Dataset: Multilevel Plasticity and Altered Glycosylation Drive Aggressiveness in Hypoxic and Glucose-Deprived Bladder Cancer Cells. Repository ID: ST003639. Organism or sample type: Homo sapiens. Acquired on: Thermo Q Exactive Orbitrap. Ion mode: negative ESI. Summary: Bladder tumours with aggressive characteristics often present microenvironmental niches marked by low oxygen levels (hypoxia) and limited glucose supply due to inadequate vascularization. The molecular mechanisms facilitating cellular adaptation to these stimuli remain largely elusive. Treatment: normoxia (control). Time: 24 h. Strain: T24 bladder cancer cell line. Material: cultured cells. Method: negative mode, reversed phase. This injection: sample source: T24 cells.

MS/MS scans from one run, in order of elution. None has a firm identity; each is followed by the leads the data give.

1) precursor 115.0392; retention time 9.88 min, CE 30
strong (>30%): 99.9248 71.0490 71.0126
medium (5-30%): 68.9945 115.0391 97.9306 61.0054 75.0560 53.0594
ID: The ion is C5H7O3-. The spectrum may be mixed.

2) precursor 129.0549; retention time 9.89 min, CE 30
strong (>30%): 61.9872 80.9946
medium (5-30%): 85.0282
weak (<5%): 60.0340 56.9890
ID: Ion formula probably C6H9O3-. This scan alone may not settle the call. Much of the strong signal is not assigned to this ion. The spectrum may be mixed.

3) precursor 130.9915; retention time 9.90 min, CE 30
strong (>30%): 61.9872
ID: Likely inorganic or metal-containing ion. This scan alone may not settle the call. (p = 0.72)

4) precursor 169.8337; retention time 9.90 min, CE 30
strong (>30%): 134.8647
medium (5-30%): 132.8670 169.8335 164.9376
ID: Likely inorganic or metal-containing ion. (p = 0.65)

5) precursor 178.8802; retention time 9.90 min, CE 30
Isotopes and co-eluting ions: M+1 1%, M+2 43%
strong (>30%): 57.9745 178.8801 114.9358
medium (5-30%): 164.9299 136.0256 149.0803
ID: Likely inorganic or metal-containing ion. (p = 0.80)

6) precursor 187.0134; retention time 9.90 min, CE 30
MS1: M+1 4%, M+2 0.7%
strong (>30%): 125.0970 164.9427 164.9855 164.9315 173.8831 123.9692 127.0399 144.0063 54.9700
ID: Likely inorganic or metal-containing ion. (p = 0.65)

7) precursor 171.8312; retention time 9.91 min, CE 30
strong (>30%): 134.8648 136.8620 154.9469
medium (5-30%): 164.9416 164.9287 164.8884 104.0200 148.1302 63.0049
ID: Likely inorganic or metal-containing ion. This scan alone may not settle the call. (p = 0.78) The spectrum may be mixed.

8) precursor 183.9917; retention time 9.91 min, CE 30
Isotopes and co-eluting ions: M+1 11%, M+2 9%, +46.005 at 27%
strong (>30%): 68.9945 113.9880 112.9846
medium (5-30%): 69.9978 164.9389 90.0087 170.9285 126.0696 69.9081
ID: The ion is C3HF6O2-. The selected precursor is its M+1 isotope peak. (p = 0.95)
